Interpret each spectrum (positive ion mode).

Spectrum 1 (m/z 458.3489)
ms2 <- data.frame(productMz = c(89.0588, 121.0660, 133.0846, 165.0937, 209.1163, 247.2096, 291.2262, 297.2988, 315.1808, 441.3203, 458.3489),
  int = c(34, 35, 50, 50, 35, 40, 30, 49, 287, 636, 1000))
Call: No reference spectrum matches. Candidate ion formulas, none certain: C25H48NO6+ (46% of fragment height). Top candidate: [M+NH4]+ of C25H44O6. If C25H48NO6+: assigned ions: 441.3203 C25H45O6+, 315.1808 C16H27O6+, 209.1163 C12H17O3+. Neutral losses: NH3 to 441.3203. Retention time: 92 s.

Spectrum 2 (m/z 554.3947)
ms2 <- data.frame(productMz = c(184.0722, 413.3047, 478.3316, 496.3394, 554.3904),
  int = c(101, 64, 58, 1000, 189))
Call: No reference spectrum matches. Candidate ion formulas, none certain: C33H52N3O4+ (100% of fragment height). Retention time: 93 s.

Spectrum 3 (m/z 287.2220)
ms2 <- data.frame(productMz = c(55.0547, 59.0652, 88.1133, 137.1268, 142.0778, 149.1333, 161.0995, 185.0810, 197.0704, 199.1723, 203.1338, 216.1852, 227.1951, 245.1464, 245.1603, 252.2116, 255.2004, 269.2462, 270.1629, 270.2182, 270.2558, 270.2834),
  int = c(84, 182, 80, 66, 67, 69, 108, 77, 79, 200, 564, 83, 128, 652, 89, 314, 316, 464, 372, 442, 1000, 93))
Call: Best ion formula, uncertain: C16H31O4+. Much of the strong signal is not assigned to this ion. Retention time: 96 s.

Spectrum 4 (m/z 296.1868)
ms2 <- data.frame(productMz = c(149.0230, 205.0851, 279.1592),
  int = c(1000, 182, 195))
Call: Likely Dibutyl phthalate, CCCCOC(=O)c1ccccc1C(=O)OCCCC or a close isomer (C16H22O4, [M+NH4]+). Retention time: 97 s.
Peak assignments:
- 149.0230 = C8H5O3+
- 279.1592 = C16H23O4+ (loss of NH3)
Structure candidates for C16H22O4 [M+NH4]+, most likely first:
- Dibutyl phthalate, CCCCOC(=O)c1ccccc1C(=O)OCCCC 45%
- Diisobutyl phthalate, CC(C)COC(=O)c1ccccc1C(=O)OCC(C)C 3%
- not listed 52%

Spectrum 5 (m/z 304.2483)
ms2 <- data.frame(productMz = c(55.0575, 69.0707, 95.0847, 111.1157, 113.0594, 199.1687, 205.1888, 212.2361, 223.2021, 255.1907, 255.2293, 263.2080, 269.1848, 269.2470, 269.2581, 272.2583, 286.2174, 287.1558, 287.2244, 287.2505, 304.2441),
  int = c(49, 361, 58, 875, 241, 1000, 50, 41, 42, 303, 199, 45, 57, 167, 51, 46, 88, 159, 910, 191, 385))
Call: Best ion formula, uncertain: C16H34NO4+. A better scan would help confirm this. Retention time: 97 s.

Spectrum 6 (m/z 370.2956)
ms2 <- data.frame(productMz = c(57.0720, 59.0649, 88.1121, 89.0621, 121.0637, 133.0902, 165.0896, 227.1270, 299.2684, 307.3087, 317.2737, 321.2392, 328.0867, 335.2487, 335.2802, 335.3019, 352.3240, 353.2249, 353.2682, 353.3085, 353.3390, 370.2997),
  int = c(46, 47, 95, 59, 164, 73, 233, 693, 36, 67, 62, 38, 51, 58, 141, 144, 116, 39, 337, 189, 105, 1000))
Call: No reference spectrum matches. No formula scored well. Neutral losses: NH3 to 353.2682. Small ions: 88.1121 C5H14N+. Retention time: 100 s.

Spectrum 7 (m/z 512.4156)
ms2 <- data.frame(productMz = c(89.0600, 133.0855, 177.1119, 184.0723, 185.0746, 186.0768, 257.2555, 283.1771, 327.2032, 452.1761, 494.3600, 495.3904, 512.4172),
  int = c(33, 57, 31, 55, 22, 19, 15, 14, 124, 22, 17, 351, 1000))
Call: Tentatively Dodecylheptaglycol, CCCCCCCCCCCCOCCOCCOCCOCCOCCOCCOCCO or a related isomer (C26H54O8, [M+NH4]+). Retention time: 100 s.
Peak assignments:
- 89.0600 = C4H9O2+
- 133.0855 = C6H13O3+
- 177.1119 = C8H17O4+
- 184.0723 = C9H12O4+•
- 186.0768 = C8H12NO4+
- 495.3904 = C26H55O8+ (loss of NH3)
- 512.4172 = C26H58NO8+ (precursor)
Structure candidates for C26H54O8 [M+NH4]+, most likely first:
- Dodecylheptaglycol, CCCCCCCCCCCCOCCOCCOCCOCCOCCOCCOCCO 63%
- not listed 37%

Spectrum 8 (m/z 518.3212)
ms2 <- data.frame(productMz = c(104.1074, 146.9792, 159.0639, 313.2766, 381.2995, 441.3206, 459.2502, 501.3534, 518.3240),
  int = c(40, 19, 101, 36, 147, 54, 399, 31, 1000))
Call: Likely the lipid LPC 16:0 (C24H50NO7P, [M+Na]+). Retention time: 101 s.
Peak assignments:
- 104.1074 = C5H14NO+
- 381.2995 = C23H41O4+
- 459.2502 = C21H41NaO7P+ (loss of C3H9N)
- 518.3240 = C24H50NNaO7P+ (precursor)

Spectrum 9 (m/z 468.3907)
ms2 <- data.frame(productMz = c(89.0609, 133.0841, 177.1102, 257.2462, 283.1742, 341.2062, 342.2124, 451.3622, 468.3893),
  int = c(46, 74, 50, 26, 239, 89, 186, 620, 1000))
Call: Tentatively Hexaethylene glycol monododecyl ether, CCCCCCCCCCCCOCCOCCOCCOCCOCCOCCO or a related isomer (C24H50O7, [M+NH4]+). A better scan would help confirm this. Retention time: 102 s.
Peak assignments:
- 257.2462 = C16H33O2+
- 283.1742 = C12H27O7+
- 451.3622 = C24H51O7+ (loss of NH3)
- 468.3893 = C24H54NO7+ (precursor)
Structure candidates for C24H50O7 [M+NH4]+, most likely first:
- Hexaethylene glycol monododecyl ether, CCCCCCCCCCCCOCCOCCOCCOCCOCCOCCO 63%
- not listed 37%

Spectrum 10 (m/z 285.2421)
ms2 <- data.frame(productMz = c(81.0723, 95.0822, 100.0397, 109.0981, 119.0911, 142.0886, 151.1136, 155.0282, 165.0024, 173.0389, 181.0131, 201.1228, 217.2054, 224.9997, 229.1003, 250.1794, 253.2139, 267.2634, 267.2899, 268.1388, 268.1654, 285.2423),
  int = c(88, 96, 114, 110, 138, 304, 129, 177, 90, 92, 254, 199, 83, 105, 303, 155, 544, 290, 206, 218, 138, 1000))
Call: Best ion formula, uncertain: C17H33O3+. A better scan would help confirm this. Retention time: 107 s.

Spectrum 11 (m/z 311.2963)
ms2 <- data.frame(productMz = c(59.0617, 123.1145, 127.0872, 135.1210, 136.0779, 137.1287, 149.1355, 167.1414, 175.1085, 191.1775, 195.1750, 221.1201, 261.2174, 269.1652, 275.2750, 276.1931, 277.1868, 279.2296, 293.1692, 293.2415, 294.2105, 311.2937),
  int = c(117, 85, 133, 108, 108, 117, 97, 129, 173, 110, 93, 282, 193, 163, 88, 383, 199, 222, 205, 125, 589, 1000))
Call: Best ion formula, uncertain: C20H39O2+. A better scan would help confirm this. Retention time: 107 s.

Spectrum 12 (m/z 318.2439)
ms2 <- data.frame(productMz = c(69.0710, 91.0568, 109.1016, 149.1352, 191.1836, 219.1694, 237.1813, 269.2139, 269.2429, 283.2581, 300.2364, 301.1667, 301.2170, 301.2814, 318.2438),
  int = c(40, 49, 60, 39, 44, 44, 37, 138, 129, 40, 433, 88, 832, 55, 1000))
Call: The ion is C20H32NO2+. A better scan would help confirm this. Retention time: 107 s.
Peak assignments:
- 109.1016 = C8H13+
- 269.2139 = C19H27N+•
- 301.2170 = C20H29O2+ (loss of NH3)
- 318.2438 = C20H32NO2+ (precursor)

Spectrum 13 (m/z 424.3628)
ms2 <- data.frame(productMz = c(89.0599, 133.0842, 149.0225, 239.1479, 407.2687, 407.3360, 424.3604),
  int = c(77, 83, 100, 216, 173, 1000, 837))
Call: Likely Laureth-5, CCCCCCCCCCCCOCCOCCOCCOCCOCCO or a close isomer (C22H46O6, [M+NH4]+). A better scan would help confirm this. Retention time: 108 s.
Peak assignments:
- 239.1479 = C10H23O6+
- 407.3360 = C22H47O6+ (loss of NH3)
- 424.3604 = C22H50NO6+ (precursor)
Structure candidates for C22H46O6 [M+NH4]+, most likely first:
- Laureth-5, CCCCCCCCCCCCOCCOCCOCCOCCOCCO 72%
- CCCCCCCC(C)CCCOCCOCCOCCOCCOCCO 3%
- CCCCCCCCCC(C)COCCOCCOCCOCCOCCO 3%
- CCCCCCCCC(C)CCOCCOCCOCCOCCOCCO 3%
- not listed 19%

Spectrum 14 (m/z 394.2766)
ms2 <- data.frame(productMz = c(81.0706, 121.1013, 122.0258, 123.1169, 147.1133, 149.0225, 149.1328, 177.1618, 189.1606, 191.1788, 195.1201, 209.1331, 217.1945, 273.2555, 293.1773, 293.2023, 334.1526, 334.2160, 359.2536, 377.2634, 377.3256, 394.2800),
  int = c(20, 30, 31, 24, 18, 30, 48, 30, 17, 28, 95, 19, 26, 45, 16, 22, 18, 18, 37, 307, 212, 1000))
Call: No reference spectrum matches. No formula scored well. Small ions: 149.1328 C11H17+, 123.1169 C9H15+, 121.1013 C9H13+, 81.0706 C6H9+. Retention time: 110 s.

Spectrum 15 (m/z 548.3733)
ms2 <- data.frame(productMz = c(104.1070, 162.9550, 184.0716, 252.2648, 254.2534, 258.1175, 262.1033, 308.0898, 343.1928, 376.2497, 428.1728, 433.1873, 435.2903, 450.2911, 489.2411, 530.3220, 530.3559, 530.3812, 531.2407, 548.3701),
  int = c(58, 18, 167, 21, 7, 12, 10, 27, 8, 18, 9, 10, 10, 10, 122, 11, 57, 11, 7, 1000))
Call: Best ion formula, uncertain: C28H55NO7P+. A better scan would help confirm this. Retention time: 110 s.

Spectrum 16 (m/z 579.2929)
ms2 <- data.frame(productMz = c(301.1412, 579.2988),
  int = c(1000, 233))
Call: The ion is C32H44NaO8+. A better scan would help confirm this. Retention time: 110 s.
Peak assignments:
- 301.1412 = C16H22NaO4+
- 579.2988 = C32H44NaO8+ (precursor)

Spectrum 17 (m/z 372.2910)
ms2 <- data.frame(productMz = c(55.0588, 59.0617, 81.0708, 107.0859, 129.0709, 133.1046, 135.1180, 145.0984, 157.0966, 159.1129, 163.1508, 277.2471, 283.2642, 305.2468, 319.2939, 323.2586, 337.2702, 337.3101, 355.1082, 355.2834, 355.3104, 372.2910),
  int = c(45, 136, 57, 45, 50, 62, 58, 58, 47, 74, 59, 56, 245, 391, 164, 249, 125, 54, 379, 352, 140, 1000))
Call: Best ion formula, uncertain: C24H38NO2+. A better scan would help confirm this. Retention time: 112 s.

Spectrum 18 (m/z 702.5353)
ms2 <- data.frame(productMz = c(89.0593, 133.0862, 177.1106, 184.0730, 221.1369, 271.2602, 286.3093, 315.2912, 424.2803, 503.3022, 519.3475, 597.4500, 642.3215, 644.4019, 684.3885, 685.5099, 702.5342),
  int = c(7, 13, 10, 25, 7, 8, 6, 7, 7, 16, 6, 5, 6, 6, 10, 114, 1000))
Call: Likely formula C35H72O12 ([M+NH4]+, ion C35H76NO12+). Retention time: 114 s.
Peak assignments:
- 89.0593 = C4H9O2+
- 133.0862 = C6H13O3+
- 184.0730 = C9H12O4+•
- 221.1369 = C10H21O5+
- 286.3093 = C18H40NO+
- 685.5099 = C35H73O12+ (loss of NH3)
- 702.5342 = C35H76NO12+ (precursor)
Structure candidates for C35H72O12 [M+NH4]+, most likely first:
- CCCCCCCCCCCCCOCCOCCOCCOCCOCCOCCOCCOCCOCCOCCOCCO 44%
- CC(C)CCCCCCCCCCOCCOCCOCCOCCOCCOCCOCCOCCOCCOCCOCCO 8%
- not listed 48%

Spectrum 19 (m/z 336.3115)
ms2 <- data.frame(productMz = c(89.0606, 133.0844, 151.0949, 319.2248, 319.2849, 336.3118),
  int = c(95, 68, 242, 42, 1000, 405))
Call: Likely Triethylene Glycol Monododecyl Ether, CCCCCCCCCCCCOCCOCCOCCO or a close isomer (C18H38O4, [M+NH4]+). A better scan would help confirm this. Retention time: 115 s.
Peak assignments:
- 319.2849 = C18H39O4+ (loss of NH3)
- 336.3118 = C18H42NO4+ (precursor)
Structure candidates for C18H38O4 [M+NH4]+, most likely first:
- Triethylene Glycol Monododecyl Ether, CCCCCCCCCCCCOCCOCCOCCO 74%
- 2-[2-[2-(10-methylundecoxy)ethoxy]ethoxy]ethanol, CC(C)CCCCCCCCCOCCOCCOCCO 3%
- not listed 23%

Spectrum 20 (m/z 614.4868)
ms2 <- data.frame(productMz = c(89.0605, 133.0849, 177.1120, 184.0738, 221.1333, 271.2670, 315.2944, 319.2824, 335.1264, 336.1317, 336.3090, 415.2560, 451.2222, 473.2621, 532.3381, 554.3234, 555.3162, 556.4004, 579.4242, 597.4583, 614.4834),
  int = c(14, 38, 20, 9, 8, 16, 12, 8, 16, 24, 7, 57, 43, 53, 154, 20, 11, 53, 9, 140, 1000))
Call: Best ion formula, uncertain: C31H68NO10+. A better scan would help confirm this. Retention time: 116 s.

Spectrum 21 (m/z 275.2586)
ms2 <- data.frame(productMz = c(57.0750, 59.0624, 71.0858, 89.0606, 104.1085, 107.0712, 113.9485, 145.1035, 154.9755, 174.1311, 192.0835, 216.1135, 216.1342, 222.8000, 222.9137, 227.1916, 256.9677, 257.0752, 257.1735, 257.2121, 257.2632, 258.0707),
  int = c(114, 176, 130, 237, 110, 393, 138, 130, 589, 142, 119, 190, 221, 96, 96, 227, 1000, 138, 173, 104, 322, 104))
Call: Best ion formula, uncertain: C16H35O3+. This spectrum alone may not be enough to confirm it. Retention time: 117 s.

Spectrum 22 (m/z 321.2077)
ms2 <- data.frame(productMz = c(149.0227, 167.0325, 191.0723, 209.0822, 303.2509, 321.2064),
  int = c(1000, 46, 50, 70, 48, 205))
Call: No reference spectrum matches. Candidate ion formulas, none certain: C19H29O4+ (49% of fragment height). Retention time: 118 s.

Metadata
Organism: Mus musculus
Genotype: wild type
Method: QTOF positive mode
Material: macrophages
Project: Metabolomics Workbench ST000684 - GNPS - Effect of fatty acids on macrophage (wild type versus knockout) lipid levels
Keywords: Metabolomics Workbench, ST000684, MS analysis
